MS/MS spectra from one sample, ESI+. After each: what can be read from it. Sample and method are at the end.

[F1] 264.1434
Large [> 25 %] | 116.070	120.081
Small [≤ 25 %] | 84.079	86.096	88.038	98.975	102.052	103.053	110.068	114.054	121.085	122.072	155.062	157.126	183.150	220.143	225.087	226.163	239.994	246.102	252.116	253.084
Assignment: Tentative formulas, best first: C11H22NO6+, score 0.59. If C11H22NO6+: main product ions: 120.081 C8H10N+, 116.070 C5H10NO2+, 114.054 C5H8NO2+, 103.053 C8H7+, 86.096 C5H12N+. Retention 2.0 min.

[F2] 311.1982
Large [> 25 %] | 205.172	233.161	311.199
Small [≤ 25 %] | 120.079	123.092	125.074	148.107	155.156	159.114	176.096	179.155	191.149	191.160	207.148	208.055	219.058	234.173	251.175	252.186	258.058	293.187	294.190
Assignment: Mass differences fit H2O to 293.187, C2H4O2 to 251.175, C5H8O4 to 179.155. Low-mass fragments fit 123.092 C7H11N2+. Retention 3.0 min.

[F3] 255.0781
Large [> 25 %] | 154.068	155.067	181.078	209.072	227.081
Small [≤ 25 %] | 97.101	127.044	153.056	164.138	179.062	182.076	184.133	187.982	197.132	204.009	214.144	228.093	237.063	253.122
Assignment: The ion is C14H11N2O3+. A better scan would help confirm this. Retention 3.1 min.

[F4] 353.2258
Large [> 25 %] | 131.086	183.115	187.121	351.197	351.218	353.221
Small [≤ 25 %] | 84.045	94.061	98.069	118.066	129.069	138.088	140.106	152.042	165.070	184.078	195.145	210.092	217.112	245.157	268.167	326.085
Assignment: Low-mass fragments fit 131.086 C10H11+, 129.069 C10H9+, 118.066 C8H8N+, 84.045 C4H6NO+. Retention 3.2 min.

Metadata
Organism listed for the study: Homo sapiens
MS platform: maXis
Study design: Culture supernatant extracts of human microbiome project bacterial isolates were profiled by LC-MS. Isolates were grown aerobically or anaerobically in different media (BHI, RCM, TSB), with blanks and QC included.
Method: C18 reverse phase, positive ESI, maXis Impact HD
Material: culture supernatant
Setting: anaerobic
Medium: reinforced clostridial medium
Extract: SPE, 100% methanol elution
Data set: HMP cultures full set
